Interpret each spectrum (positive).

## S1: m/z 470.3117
strong (>30%): 163.0755 [C10H11O2+]
medium (5-30%): 85.0649 [C5H9O+] 93.0699 [C7H9+] 95.0856 [C7H11+] 105.0336 [C7H5O+] 107.0856 [C8H11+] 109.1012 [C8H13+] 121.1012 [C9H13+] 131.0856 [C10H11+] 149.0963 [C10H13O+] 154.1229 [C9H16NO+] 167.1068 [C10H15O2+] 173.1174 [C9H17O3+] 249.0139
What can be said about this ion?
Ion formula probably C25H44NO7+. (p = 0.72). Retention 616 s.

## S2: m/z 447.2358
strong (>30%): 261.1100 [C13H18NaO4+ (C10H18O3 lost)]
medium (5-30%): 85.0652 [C5H9O+] 93.0698 [C7H9+] 95.0494 [C6H7O+] 95.0856 [C7H11+] 105.0699 [C8H9+] 107.0855 [C8H11+] 109.1014 [C8H13+] 119.0858 [C9H11+] 121.1013 [C9H13+] 133.1013 [C10H13+] 149.0959 [C10H13O+] 151.1123 [C10H15O+] 415.2058
Annotation?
Ion C23H36NaO7+, likely [M+Na]+ of C23H36O7; structure open. (p = 0.89). Retention 616 s.

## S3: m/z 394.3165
strong (>30%): 221.1538 253.1799 298.2378 [C17H32NO3+ (C3H12O3 lost)] 377.3246
medium (5-30%): 81.0701 [C6H9+] 95.0856 [C7H11+] 107.0856 [C8H11+] 109.1012 [C8H13+] 119.0855 [C9H11+] 133.1012 [C10H13+] 147.0805 [C10H11O+] 161.1326 [C12H17+] 193.1587 [C13H21O+] 203.1434 [C14H19O+ (C6H25NO5 lost)]
Which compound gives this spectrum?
Ion formula probably C20H44NO6+. This ion alone may not settle the call. (p = 0.67). Retention 618 s.

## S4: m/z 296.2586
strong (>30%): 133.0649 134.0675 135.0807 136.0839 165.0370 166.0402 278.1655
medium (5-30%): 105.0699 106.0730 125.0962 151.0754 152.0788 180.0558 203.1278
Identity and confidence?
Ion formula probably C18H34NO2+. Some main peaks are unassigned, so the spectrum may be mixed. Retention 618 s.

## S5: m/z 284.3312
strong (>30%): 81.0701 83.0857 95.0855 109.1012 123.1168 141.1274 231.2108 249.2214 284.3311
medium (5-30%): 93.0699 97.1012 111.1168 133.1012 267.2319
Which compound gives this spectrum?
Ion formula probably C19H42N+. A better scan would help confirm this. Retention 620 s.

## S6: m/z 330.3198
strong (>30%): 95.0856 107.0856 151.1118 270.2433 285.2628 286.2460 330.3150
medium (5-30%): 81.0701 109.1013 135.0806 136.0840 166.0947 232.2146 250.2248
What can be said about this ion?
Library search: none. No formula scored well. Precursor loses C2H7N to 285.2628. Small ions: 109.1013 C8H13+, 107.0856 C8H11+, 95.0856 C7H11+, 81.0701 C6H9+. Retention 620 s.

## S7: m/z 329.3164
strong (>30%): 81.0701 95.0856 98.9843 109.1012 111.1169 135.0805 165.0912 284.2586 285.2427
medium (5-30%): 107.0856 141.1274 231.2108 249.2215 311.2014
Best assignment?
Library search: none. Formula candidates: C19H41N2O2+ (71% of fragment height). Precursor loses C2H7N to 284.2586. Small ions: 141.1274 C9H17O+, 111.1169 C8H15+, 109.1012 C8H13+, 107.0856 C8H11+, 95.0856 C7H11+, 81.0701 C6H9+. Retention 621 s.

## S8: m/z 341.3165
strong (>30%): 279.2320 296.2586 [C18H34NO2+ (C2H7N lost)]
medium (5-30%): 81.0701 [C6H9+] 83.0857 [C6H11+] 93.0699 [C7H9+] 95.0856 [C7H11+] 107.0856 [C8H11+] 109.1012 [C8H13+] 121.1012 [C9H13+] 135.1168 [C10H15+] 153.1275 [C10H17O+ (C10H24N2O lost)] 233.2265 [C17H29+ (C3H12N2O2 lost)] 243.2108 261.2215
Identity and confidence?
Ion formula probably C20H41N2O2+. This ion alone may not settle the call. (p = 0.54). Retention 621 s.

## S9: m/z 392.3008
strong (>30%): 163.0754 [C10H11O2+] 199.1329 [C11H19O3+ (C9H23NO3 lost)]
medium (5-30%): 105.0335 [C7H5O+] 109.1012 [C8H13+] 135.0804 [C9H11O+] 275.1852 [C14H27O5+ (C6H15NO lost)]
weak (<5%): 103.0754 127.0754 137.0598 137.0961 236.9910
Annotation?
Ion formula probably C20H42NO6+. (p = 0.85). Retention 622 s.

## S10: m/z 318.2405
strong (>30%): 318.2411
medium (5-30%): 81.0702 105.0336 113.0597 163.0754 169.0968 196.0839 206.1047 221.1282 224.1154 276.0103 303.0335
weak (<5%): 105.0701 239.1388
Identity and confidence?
Ion formula C18H33NNaO2+; adduct and structure open. This ion alone may not settle the call. Retention 622 s.

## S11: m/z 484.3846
strong (>30%): 89.0598 [C4H9O2+] 133.0860 [C6H13O3+]
medium (5-30%): 85.1013 [C6H13+] 177.1122 [C8H17O4+] 327.2015 [C14H31O8+ (C10H23N lost)] 467.3581 [C24H51O8+ (NH3 lost)]
weak (<5%): 87.0442 117.0910 149.0598 154.1227 [C9H16NO+] 163.0755 221.1380 239.1488 283.1755 [C12H27O7+]
What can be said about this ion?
Tentatively CCCCCCCCCCOCCOCCOCCOCCOCCOCCOCCO or a related isomer (C24H50O8, [M+NH4]+). Class: Organooxygen compounds. (p = 0.64). Retention 623 s.
Chance of each structure for C24H50O8 [M+NH4]+: CCCCCCCCCCOCCOCCOCCOCCOCCOCCOCCO: 0.64 | not listed: 0.36

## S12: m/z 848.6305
strong (>30%): 115.0755 [C6H11O2+] 117.0911 [C6H13O2+] 175.1330 [C9H19O3+]
medium (5-30%): 87.0442 [C4H7O2+] 97.0649 [C6H9O+] 99.0805 [C6H11O+] 101.0962 [C6H13O+] 233.1749 [C12H25O4+]
weak (<5%): 81.0701 157.1225 159.1381 291.2163 447.3493
Identity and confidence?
[M+NH4]+ of C42H86O15, probably CC(O)COC(C)COC(C)COC(C)COC(C)COC(C)COC(C)COC(C)COC(C)COC(C)COC(C)COC(C)COC(C)COC(C)CO. Class: Organooxygen compounds. (p = 0.78). Retention 625 s.
Chance of each structure for C42H86O15 [M+NH4]+: CC(O)COC(C)COC(C)COC(C)COC(C)COC(C)COC(C)COC(C)COC(C)COC(C)COC(C)COC(C)COC(C)COC(C)CO: 0.78 | not listed: 0.22

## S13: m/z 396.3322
strong (>30%): 89.0598 [C4H9O2+] 133.0859 [C6H13O3+] 239.1490 [C10H23O6+ (C10H23N lost)]
medium (5-30%): 85.1013 [C6H13+] 151.0966 [C6H15O4+] 168.1383 [C10H18NO+] 177.1122 [C8H17O4+] 186.1489 [C10H20NO2+] 379.3055 [C20H43O6+ (NH3 lost)]
weak (<5%): 83.0857 195.1227 [C8H19O5+] 229.2163
What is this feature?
Tentatively 2-[2-[2-[2-(2-decoxyethoxy)ethoxy]ethoxy]ethoxy]ethanol, CCCCCCCCCCOCCOCCOCCOCCOCCO or a related isomer (C20H42O6, [M+NH4]+). Class: Organooxygen compounds. (p = 0.51). Retention 625 s.
Chance of each structure for C20H42O6 [M+NH4]+: 2-[2-[2-[2-(2-decoxyethoxy)ethoxy]ethoxy]ethoxy]ethanol, CCCCCCCCCCOCCOCCOCCOCCOCCO: 0.51 | CCCCC(C)CCCCOCCOCCOCCOCCOCCO: 0.06 | CCCCCCC(C)CCOCCOCCOCCOCCOCCO: 0.05 | CC(C)CCCCCCCOCCOCCOCCOCCOCCO: 0.04 | CCCCCC(C)CCCOCCOCCOCCOCCOCCO: 0.04 | not listed: 0.30

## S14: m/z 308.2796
strong (>30%): 89.0598 151.0965 [C6H15O4+ (C10H23N lost)]
medium (5-30%): 85.1013 [C6H13+] 107.0703 [C4H11O3+] 133.0859 291.2531 [C16H35O4+ (NH3 lost)]
Best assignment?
Tentatively 2-[2-(2-decoxyethoxy)ethoxy]ethanol, CCCCCCCCCCOCCOCCOCCO or a related isomer (C16H34O4, [M+NH4]+). Class: Organooxygen compounds. (p = 0.56). Retention 626 s.
Chance of each structure for C16H34O4 [M+NH4]+: 2-[2-(2-decoxyethoxy)ethoxy]ethanol, CCCCCCCCCCOCCOCCOCCO: 0.56 | 2-[2-[2-(8-methylnonoxy)ethoxy]ethoxy]ethanol, CC(C)CCCCCCCOCCOCCOCCO: 0.11 | not listed: 0.33

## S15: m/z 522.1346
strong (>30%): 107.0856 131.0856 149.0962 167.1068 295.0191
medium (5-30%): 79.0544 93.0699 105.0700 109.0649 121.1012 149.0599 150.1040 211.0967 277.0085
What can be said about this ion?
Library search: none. Formula candidates: C18H30NNaO13P+ (100% of fragment height). Small ions: 167.1068 C10H15O2+, 149.0962 C10H13O+, 131.0856 C10H11+, 121.1012 C9H13+, 109.0649 C7H9O+, 107.0856 C8H11+, 105.0700 C8H9+, 93.0699 C7H9+, 79.0544 C6H7+. Retention 627 s.

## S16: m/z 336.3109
strong (>30%): 81.0701 [C6H9+] 89.0598 95.0856 [C7H11+] 109.1013 [C8H13+] 133.0861 213.1851 245.2265 263.2372 280.2639
medium (5-30%): 83.0857 [C6H11+] 85.1013 [C6H13+] 90.0631 133.1014 [C10H13+] 151.0968 [C6H15O4+ (C12H27N lost)]
Which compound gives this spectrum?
Ion C18H42NO4+, likely [M+NH4]+ of C18H38O4; structure open. (p = 0.76). Retention 627 s.

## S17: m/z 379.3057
strong (>30%): 81.0701 [C6H9+] 85.0651 [C5H9O+] 89.0598 [C4H9O2+] 93.0700 [C7H9+] 95.0856 [C7H11+] 105.0701 [C8H9+] 107.0856 [C8H11+] 109.1013 [C8H13+] 119.0857 [C9H11+] 121.1012 [C9H13+] 133.0860 [C6H13O3+] 133.1014 [C10H13+] 149.0601 361.2593
What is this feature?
Ion C20H43O6+, likely [M+H]+ of C20H42O6; structure open. A better scan would help confirm this. (p = 0.90). Retention 628 s.

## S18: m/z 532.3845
strong (>30%): 89.0598
medium (5-30%): 90.0631 121.0649 [C8H9O+] 133.0860 145.1224 [C8H17O2+] 146.1258 165.0912 [C10H13O2+] 233.1902 [C16H25O+ from *CCOc1ccc(C(C)(C)CC(C)(C)C)cc1] 277.2163 [C18H29O2+ from *CCOCCOc1ccc(C(C)(C)CC(C)(C)C)cc1] 403.2329 [C20H35O8+ from *c1ccc(OCCOCCOCCOCCOCCOCCOCCO)cc1] 515.3579 [C28H51O8+ (NH3 lost)]
weak (<5%): 147.0805 177.1124 209.1171
What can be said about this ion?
[M+NH4]+ of C28H50O8, probably CC(C)(C)CC(C)(C)c1ccc(OCCOCCOCCOCCOCCOCCOCCO)cc1. Class: Benzene and substituted derivatives. (p = 0.71). Retention 629 s.
Chance of each structure for C28H50O8 [M+NH4]+: CC(C)(C)CC(C)(C)c1ccc(OCCOCCOCCOCCOCCOCCOCCO)cc1: 0.71 | not listed: 0.29

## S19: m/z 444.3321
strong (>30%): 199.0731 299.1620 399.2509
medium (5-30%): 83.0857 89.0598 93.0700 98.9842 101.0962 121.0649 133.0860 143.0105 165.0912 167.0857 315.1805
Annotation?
Ion C24H46NO6+, likely [M+NH4]+ of C24H42O6; structure open. Some main peaks are unassigned, so the spectrum may be mixed. Retention 630 s.

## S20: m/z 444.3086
strong (>30%): 199.0731 [C6H16O5P+] 299.1621 [C12H28O6P+ (C8H19NO lost)] 399.2510 [C18H40O7P+ (C2H7N lost)]
medium (5-30%): 83.0857 [C6H11+] 89.0598 [C4H9O2+] 93.0700 [C7H9+] 98.9842 [H4O4P+] 101.0962 [C6H13O+] 121.0649 [C8H9O+] 133.0861 [C6H13O3+] 143.0105 [C2H8O5P+] 165.0912 [C10H13O2+] 167.0857 [C13H11+] 315.1806
What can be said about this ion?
Ion C20H47NO7P+, likely [M+NH4]+ of C20H43O7P; structure open. (p = 0.80). Retention 631 s.
Chance of each structure for C20H43O7P [M+NH4]+: CCCCCCOCCOP(=O)(OCCOCCCC)OCCOCCCC (in silico): 0.10 | not listed: 0.90

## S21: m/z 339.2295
strong (>30%): 89.0598 [C4H9O2+] 227.1045 [C8H20O5P+ (C8H16 lost)]
medium (5-30%): 82.9894 [H4O3P+] 83.0857 [C6H11+] 95.0492 [C6H7O+] 101.0962 [C6H13O+] 109.0050 [C2H6O3P+] 113.0598 [C6H9O2+] 135.0206 [C4H8O3P+] 145.1224 [C8H17O2+ (C8H19O3P lost)] 153.0312 [C4H10O4P+ (C12H26O lost)] 163.1330 171.0418 [C4H12O5P+ (C12H24 lost)]
weak (<5%): 107.0704
Annotation?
Ion formula probably C16H36O5P+. Class: Organooxygen compounds. (p = 0.88). Retention 631 s.

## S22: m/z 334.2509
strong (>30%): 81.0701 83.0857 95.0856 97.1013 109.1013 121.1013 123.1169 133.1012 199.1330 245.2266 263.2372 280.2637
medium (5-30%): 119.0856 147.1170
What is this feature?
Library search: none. Formula candidates: C17H37NO3P+ (93% of fragment height). Small ions: 147.1170 C11H15+, 133.1012 C10H13+, 123.1169 C9H15+, 121.1013 C9H13+, 119.0856 C9H11+, 109.1013 C8H13+, 97.1013 C7H13+, 95.0856 C7H11+, 83.0857 C6H11+, 81.0701 C6H9+. Retention 631 s.

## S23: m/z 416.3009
strong (>30%): 85.1013 [C6H13+] 95.0492 [C6H7O+] 153.0912 [C9H13O2+] 229.1801 [C13H25O3+ (C9H17NO3 lost)]
medium (5-30%): 81.0701 [C6H9+] 93.0700 [C7H9+] 95.0856 [C7H11+] 107.0856 [C8H11+] 109.1014 [C8H13+] 111.0804 [C7H11O+] 127.1482 [C9H19+] 163.0755 [C10H11O2+] 247.1906 [C13H27O4+ (C9H15NO2 lost)] 257.1751 [C14H25O4+ (C8H17NO2 lost)]
What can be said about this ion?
Ion C22H42NO6+, likely [M+NH4]+ of C22H38O6; structure open. (p = 0.85). Retention 632 s.

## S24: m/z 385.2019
strong (>30%): 313.1811 [C15H30NaO3S+ (C3H4O2 lost)] 385.2007 [C18H34NaO5S+ precursor]
medium (5-30%): 144.9931 [C3H6NaO3S+] 263.1985 [C15H28NaO2+ (C3H6O3S lost)] 324.3264
weak (<5%): 81.0712 95.0868 107.0856 317.2478
Best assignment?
Ion formula probably C18H34NaO5S+. (p = 0.71). Retention 632 s.
Chance of each structure for C18H34O5S [M+Na]+: CCCCCCCCCCCCOC(=O)CCS(=O)CCC(=O)O (in silico): 0.13 | not listed: 0.87

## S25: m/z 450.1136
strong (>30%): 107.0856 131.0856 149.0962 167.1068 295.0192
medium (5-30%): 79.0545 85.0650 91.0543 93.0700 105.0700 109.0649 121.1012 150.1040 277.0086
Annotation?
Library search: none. Formula candidates: C15H26NNaO11P+ (100% of fragment height). Small ions: 167.1068 C10H15O2+, 149.0962 C10H13O+, 131.0856 C10H11+, 121.1012 C9H13+, 109.0649 C7H9O+, 107.0856 C8H11+, 105.0700 C8H9+, 93.0700 C7H9+, 91.0543 C7H7+, 85.0650 C5H9O+, 79.0545 C6H7+. Retention 632 s.

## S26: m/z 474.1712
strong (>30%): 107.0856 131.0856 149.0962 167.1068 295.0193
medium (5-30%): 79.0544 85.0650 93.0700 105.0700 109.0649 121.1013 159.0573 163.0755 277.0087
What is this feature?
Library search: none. No formula scored well. Small ions: 167.1068 C10H15O2+, 149.0962 C10H13O+, 131.0856 C10H11+, 121.1013 C9H13+, 109.0649 C7H9O+, 107.0856 C8H11+, 105.0700 C8H9+, 93.0700 C7H9+, 85.0650 C5H9O+, 79.0544 C6H7+. Retention 633 s.

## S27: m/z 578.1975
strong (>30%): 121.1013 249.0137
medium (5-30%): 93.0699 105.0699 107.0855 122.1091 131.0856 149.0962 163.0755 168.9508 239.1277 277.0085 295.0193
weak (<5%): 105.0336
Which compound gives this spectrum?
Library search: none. No formula scored well. Small ions: 149.0962 C10H13O+, 131.0856 C10H11+, 121.1013 C9H13+, 107.0855 C8H11+, 105.0699 C8H9+, 93.0699 C7H9+. Retention 634 s.

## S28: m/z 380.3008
strong (>30%): 199.1327 [C11H19O3+ (C8H23NO3 lost)] 235.1694 267.1956 [C16H27O3+ (C3H15NO3 lost)]
medium (5-30%): 81.0701 [C6H9+] 95.0855 [C7H11+] 107.0856 [C8H11+] 109.1013 [C8H13+] 119.0856 [C9H11+] 121.1013 [C9H13+] 175.1482 [C13H19+] 213.1485 215.1642 217.1590 252.1959
What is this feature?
Ion C19H42NO6+, likely [M+NH4]+ of C19H38O6; structure open. A better scan would help confirm this. (p = 0.71). Retention 635 s.

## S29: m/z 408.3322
strong (>30%): 129.0183 [C5H5O4+] 154.1227 [C9H16NO+]
medium (5-30%): 95.0856 [C7H11+] 105.0700 [C8H9+] 107.0855 [C8H11+] 109.1012 [C8H13+] 130.0217 131.0226 137.0961 [C9H13O+] 149.0234 185.0811 [C9H13O4+] 186.0843 187.0860 248.1647
What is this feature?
Ion formula C21H46NO6+; adduct and structure open. A better scan would help confirm this. (p = 0.97). Retention 635 s.

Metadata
Source given for the study: environmental samples
MS platform: Q Exactive
Preparation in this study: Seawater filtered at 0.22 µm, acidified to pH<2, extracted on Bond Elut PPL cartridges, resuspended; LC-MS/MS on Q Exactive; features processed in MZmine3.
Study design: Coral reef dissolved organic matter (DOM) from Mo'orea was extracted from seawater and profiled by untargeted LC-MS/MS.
Setting: coral reef, Mo'orea
Method: Q Exactive LC-MS/MS, PPL extract
Material: seawater DOM (PPL extract)
Project: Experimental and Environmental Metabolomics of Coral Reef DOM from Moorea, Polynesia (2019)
